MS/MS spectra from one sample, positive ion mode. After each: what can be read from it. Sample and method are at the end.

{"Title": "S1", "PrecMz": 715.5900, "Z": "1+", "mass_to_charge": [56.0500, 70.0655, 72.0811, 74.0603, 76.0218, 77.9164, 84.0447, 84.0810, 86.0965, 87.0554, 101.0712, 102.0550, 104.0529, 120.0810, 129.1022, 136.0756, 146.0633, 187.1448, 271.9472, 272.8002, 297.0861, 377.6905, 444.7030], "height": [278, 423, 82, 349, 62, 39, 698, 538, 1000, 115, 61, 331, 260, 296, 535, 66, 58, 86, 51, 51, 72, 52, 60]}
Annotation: Low-mass fragments fit 129.1022 C6H13N2O+, 120.0810 C8H10N+, 102.0550 C4H8NO2+, 101.0712 C4H9N2O+, 87.0554 C3H7N2O+, 86.0965 C5H12N+, 84.0810 C5H10N+, 84.0447 C4H6NO+, 74.0603 C3H8NO+, 72.0811 C4H10N+, 70.0655 C4H8N+, 56.0500 C3H6N+. Possible markers: 120.0810 (phenylalanine immonium), 86.0965 (leucine or isoleucine immonium), 84.0810 (lysine or pipecolate immonium). RT = 718 s

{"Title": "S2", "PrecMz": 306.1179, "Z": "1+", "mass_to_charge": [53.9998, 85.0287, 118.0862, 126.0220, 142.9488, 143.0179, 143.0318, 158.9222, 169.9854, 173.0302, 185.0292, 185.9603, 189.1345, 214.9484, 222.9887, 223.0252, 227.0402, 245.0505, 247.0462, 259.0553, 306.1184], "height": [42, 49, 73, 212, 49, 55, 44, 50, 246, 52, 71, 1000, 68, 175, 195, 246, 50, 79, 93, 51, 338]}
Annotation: The ion is C11H17N5NaO4+. This ion alone may not settle the call. Some main peaks are unassigned, so the spectrum may be mixed. RT = 14 s

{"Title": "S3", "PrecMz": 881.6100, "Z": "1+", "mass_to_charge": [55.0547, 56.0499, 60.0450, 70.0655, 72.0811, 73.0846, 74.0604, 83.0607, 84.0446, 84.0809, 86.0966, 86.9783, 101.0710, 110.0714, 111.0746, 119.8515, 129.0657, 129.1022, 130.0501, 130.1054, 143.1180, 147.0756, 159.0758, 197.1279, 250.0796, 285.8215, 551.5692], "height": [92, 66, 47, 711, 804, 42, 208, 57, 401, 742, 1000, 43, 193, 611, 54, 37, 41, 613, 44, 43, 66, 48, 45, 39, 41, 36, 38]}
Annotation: Low-mass fragments fit 143.1180 C7H15N2O+, 110.0714 C5H8N3+, 101.0710 C4H9N2O+, 86.0966 C5H12N+, 84.0809 C5H10N+, 84.0446 C4H6NO+, 83.0607 C4H7N2+, 74.0604 C3H8NO+, 72.0811 C4H10N+, 70.0655 C4H8N+, 56.0499 C3H6N+, 55.0547 C4H7+. Possible markers: 110.0714 (histidine immonium), 86.0966 (leucine or isoleucine immonium), 84.0809 (lysine or pipecolate immonium). RT = 234 s

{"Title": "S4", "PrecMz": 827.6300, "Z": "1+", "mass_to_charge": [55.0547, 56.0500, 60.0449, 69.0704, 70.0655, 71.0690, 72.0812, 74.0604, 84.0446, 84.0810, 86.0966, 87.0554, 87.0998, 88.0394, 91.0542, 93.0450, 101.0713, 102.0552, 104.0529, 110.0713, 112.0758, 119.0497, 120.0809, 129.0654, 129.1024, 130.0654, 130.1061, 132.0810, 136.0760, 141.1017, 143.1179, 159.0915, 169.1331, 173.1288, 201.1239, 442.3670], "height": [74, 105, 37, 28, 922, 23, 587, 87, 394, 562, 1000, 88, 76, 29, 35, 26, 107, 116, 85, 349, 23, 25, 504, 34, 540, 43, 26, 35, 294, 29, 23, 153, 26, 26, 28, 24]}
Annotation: Low-mass fragments fit 159.0915 C10H11N2+, 136.0760 C8H10NO+, 129.1024 C6H13N2O+, 120.0809 C8H10N+, 110.0713 C5H8N3+, 102.0552 C4H8NO2+, 101.0713 C4H9N2O+, 87.0554 C3H7N2O+, 86.0966 C5H12N+, 84.0810 C5H10N+, 84.0446 C4H6NO+, 74.0604 C3H8NO+, 72.0812 C4H10N+, 70.0655 C4H8N+, 56.0500 C3H6N+, 55.0547 C4H7+. Possible markers: 159.0915 (tryptophan immonium), 136.0760 (tyrosine immonium), 120.0809 (phenylalanine immonium). RT = 285 s

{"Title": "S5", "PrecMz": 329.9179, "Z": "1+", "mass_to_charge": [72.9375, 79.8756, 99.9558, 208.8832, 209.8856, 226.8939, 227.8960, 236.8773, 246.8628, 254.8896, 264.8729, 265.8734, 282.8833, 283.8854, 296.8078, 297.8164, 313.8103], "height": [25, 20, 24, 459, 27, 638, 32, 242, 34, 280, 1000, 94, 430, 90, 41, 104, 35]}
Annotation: Reads as inorganic or metal-containing ion. RT = 731 s

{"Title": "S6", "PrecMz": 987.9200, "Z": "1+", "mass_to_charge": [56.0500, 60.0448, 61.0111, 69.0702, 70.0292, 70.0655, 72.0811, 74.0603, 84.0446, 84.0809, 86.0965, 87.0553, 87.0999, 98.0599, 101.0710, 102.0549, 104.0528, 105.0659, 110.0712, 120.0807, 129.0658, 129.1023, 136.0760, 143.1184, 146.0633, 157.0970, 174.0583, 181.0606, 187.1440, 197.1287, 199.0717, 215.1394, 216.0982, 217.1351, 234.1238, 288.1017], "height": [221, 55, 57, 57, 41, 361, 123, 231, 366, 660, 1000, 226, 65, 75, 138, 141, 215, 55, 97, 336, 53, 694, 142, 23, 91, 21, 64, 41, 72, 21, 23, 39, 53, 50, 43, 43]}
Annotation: Low-mass fragments fit 136.0760 C8H10NO+, 129.1023 C6H13N2O+, 129.0658 C5H9N2O2+, 120.0807 C8H10N+, 110.0712 C5H8N3+, 105.0659 C3H9N2O2+, 102.0549 C4H8NO2+, 101.0710 C4H9N2O+, 87.0553 C3H7N2O+, 86.0965 C5H12N+, 84.0809 C5H10N+, 84.0446 C4H6NO+, 74.0603 C3H8NO+, 72.0811 C4H10N+, 70.0655 C4H8N+, 69.0702 C5H9+, 60.0448 C2H6NO+, 56.0500 C3H6N+. Possible markers: 120.0807 (phenylalanine immonium), 86.0965 (leucine or isoleucine immonium), 84.0809 (lysine or pipecolate immonium). RT = 252 s

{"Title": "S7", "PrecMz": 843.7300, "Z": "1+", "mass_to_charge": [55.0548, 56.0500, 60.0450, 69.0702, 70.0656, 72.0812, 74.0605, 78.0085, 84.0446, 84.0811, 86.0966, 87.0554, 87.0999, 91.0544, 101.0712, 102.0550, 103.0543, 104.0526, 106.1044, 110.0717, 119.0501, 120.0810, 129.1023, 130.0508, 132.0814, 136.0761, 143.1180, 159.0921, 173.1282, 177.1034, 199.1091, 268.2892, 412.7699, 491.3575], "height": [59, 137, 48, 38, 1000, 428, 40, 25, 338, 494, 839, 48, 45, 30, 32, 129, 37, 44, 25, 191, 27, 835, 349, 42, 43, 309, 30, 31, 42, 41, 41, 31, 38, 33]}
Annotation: Low-mass fragments fit 136.0761 C8H10NO+, 129.1023 C6H13N2O+, 120.0810 C8H10N+, 102.0550 C4H8NO2+, 86.0966 C5H12N+, 84.0811 C5H10N+, 84.0446 C4H6NO+, 72.0812 C4H10N+, 70.0656 C4H8N+, 56.0500 C3H6N+, 55.0548 C4H7+. Possible markers: 136.0761 (tyrosine immonium), 120.0810 (phenylalanine immonium), 86.0966 (leucine or isoleucine immonium). RT = 309 s

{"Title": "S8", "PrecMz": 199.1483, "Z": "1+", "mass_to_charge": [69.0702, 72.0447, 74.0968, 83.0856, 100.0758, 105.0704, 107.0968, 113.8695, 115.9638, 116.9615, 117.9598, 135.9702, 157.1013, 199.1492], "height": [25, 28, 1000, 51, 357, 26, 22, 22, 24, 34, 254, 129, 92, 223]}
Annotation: The ion is C15H19+. A better scan would help confirm this. Some main peaks are unassigned, so the spectrum may be mixed. RT = 458 s

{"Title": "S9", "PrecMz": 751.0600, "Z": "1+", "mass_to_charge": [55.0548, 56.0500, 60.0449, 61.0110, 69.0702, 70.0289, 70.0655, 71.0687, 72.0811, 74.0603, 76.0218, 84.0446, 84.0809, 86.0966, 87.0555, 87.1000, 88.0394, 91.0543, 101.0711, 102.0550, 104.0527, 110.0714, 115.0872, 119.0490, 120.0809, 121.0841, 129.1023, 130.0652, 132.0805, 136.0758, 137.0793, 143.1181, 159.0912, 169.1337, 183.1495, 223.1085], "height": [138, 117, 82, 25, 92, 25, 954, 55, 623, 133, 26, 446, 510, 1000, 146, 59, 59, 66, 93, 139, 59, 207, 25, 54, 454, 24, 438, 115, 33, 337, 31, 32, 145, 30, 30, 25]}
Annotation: Low-mass fragments fit 159.0912 C10H11N2+, 136.0758 C8H10NO+, 130.0652 C9H8N+, 129.1023 C6H13N2O+, 120.0809 C8H10N+, 110.0714 C5H8N3+, 102.0550 C4H8NO2+, 101.0711 C4H9N2O+, 91.0543 C7H7+, 88.0394 C3H6NO2+, 87.0555 C3H7N2O+, 86.0966 C5H12N+, 84.0809 C5H10N+, 84.0446 C4H6NO+, 74.0603 C3H8NO+, 72.0811 C4H10N+, 70.0655 C4H8N+, 69.0702 C5H9+, 60.0449 C2H6NO+, 56.0500 C3H6N+, 55.0548 C4H7+. Possible markers: 136.0758 (tyrosine immonium), 120.0809 (phenylalanine immonium), 110.0714 (histidine immonium). RT = 280 s

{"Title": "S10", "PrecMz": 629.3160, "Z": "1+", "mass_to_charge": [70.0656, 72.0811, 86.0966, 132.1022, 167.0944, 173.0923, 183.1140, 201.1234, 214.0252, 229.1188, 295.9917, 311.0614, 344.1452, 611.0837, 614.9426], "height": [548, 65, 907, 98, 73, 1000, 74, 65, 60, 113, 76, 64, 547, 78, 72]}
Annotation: Likely formula C27H44N6O11 ([M+H]+, ion C27H45N6O11+). RT = 155 s.
Peaks: 70.0656 C4H8N+; 72.0811 C4H10N+; 86.0966 C5H12N+; 132.1022 C6H14NO2+; 173.0923 C7H13N2O3+; 183.1140 C9H15N2O2+; 201.1234 C9H17N2O3+; 229.1188 C10H17N2O4+

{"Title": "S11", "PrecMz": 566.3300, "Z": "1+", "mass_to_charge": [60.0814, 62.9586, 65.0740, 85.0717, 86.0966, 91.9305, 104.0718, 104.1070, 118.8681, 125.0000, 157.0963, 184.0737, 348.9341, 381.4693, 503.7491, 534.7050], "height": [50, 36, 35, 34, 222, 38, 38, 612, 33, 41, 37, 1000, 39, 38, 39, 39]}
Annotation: Low-mass fragments fit 104.1070 C5H14NO+, 86.0966 C5H12N+, 60.0814 C3H10N+. Possible markers: 104.1070 (choline). Candidate ion formulas, none certain: C28H49NNaO9+ (56% of fragment height). RT = 303 s

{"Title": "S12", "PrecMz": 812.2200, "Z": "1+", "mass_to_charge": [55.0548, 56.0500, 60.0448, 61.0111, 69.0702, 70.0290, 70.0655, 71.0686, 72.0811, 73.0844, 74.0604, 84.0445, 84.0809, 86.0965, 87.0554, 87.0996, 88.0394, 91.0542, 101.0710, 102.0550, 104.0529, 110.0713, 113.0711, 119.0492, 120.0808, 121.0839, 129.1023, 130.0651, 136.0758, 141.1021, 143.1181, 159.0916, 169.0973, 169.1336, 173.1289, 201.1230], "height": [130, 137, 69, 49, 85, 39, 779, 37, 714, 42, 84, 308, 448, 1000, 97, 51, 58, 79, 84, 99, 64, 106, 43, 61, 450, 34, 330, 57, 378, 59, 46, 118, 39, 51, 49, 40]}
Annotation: Low-mass fragments fit 159.0916 C10H11N2+, 136.0758 C8H10NO+, 130.0651 C9H8N+, 129.1023 C6H13N2O+, 120.0808 C8H10N+, 110.0713 C5H8N3+, 102.0550 C4H8NO2+, 101.0710 C4H9N2O+, 91.0542 C7H7+, 88.0394 C3H6NO2+, 87.0554 C3H7N2O+, 86.0965 C5H12N+, 84.0809 C5H10N+, 84.0445 C4H6NO+, 74.0604 C3H8NO+, 72.0811 C4H10N+, 70.0655 C4H8N+, 69.0702 C5H9+, 60.0448 C2H6NO+, 56.0500 C3H6N+, 55.0548 C4H7+. Possible markers: 136.0758 (tyrosine immonium), 120.0808 (phenylalanine immonium), 86.0965 (leucine or isoleucine immonium). RT = 279 s

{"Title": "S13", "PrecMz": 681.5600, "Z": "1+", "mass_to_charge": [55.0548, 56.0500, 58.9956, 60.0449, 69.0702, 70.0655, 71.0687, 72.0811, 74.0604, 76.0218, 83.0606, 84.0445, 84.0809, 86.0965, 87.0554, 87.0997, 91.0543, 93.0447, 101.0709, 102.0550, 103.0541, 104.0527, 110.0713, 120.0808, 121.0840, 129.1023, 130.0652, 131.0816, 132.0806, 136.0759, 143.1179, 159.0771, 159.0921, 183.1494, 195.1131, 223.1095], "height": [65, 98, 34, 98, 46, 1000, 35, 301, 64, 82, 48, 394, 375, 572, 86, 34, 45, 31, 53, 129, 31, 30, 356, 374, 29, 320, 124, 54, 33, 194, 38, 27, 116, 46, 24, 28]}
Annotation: Low-mass fragments fit 159.0921 C10H11N2+, 136.0759 C8H10NO+, 131.0816 C5H11N2O2+, 130.0652 C9H8N+, 129.1023 C6H13N2O+, 120.0808 C8H10N+, 110.0713 C5H8N3+, 102.0550 C4H8NO2+, 101.0709 C4H9N2O+, 87.0554 C3H7N2O+, 86.0965 C5H12N+, 84.0809 C5H10N+, 84.0445 C4H6NO+, 74.0604 C3H8NO+, 72.0811 C4H10N+, 70.0655 C4H8N+, 60.0449 C2H6NO+, 56.0500 C3H6N+, 55.0548 C4H7+. Possible markers: 136.0759 (tyrosine immonium), 120.0808 (phenylalanine immonium), 110.0713 (histidine immonium). RT = 273 s

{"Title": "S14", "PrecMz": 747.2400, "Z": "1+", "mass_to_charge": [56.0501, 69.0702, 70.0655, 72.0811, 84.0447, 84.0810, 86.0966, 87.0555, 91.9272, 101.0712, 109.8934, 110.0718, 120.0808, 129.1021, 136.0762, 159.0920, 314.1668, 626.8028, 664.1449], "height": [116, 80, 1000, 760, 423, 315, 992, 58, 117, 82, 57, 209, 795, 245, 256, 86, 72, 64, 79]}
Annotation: Low-mass fragments fit 159.0920 C10H11N2+, 136.0762 C8H10NO+, 120.0808 C8H10N+, 101.0712 C4H9N2O+, 87.0555 C3H7N2O+, 86.0966 C5H12N+, 84.0810 C5H10N+, 84.0447 C4H6NO+, 72.0811 C4H10N+, 70.0655 C4H8N+, 69.0702 C5H9+, 56.0501 C3H6N+. Possible markers: 136.0762 (tyrosine immonium), 120.0808 (phenylalanine immonium), 86.0966 (leucine or isoleucine immonium). Candidate ion formulas, none certain: C38H39N2O14+ (83% of fragment height). RT = 309 s

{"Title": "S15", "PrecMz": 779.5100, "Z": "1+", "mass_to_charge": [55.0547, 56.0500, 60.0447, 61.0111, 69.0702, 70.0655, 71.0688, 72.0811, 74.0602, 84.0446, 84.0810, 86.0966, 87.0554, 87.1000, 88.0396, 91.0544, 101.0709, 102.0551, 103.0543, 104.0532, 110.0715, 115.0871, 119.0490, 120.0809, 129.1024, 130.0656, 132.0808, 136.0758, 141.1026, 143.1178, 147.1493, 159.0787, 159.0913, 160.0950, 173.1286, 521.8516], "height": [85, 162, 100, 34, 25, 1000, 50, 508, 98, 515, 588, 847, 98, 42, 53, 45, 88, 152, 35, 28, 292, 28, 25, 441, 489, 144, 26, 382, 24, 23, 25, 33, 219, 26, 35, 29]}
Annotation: Low-mass fragments fit 159.0913 C10H11N2+, 136.0758 C8H10NO+, 130.0656 C9H8N+, 129.1024 C6H13N2O+, 120.0809 C8H10N+, 110.0715 C5H8N3+, 102.0551 C4H8NO2+, 101.0709 C4H9N2O+, 88.0396 C3H6NO2+, 87.0554 C3H7N2O+, 86.0966 C5H12N+, 84.0810 C5H10N+, 84.0446 C4H6NO+, 74.0602 C3H8NO+, 72.0811 C4H10N+, 70.0655 C4H8N+, 60.0447 C2H6NO+, 56.0500 C3H6N+, 55.0547 C4H7+. Possible markers: 159.0913 (tryptophan immonium), 136.0758 (tyrosine immonium), 120.0809 (phenylalanine immonium). RT = 282 s

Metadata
Organism or sample type: Mus musculus
MS platform: Q Exactive
Preparation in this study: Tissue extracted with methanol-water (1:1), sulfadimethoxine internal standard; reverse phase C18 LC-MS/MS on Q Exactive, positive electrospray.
Extract: methanol-water (1:1)
Method: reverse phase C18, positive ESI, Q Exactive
Material: liver
Study: ABX 3D Mouse Plates 1-16
Repository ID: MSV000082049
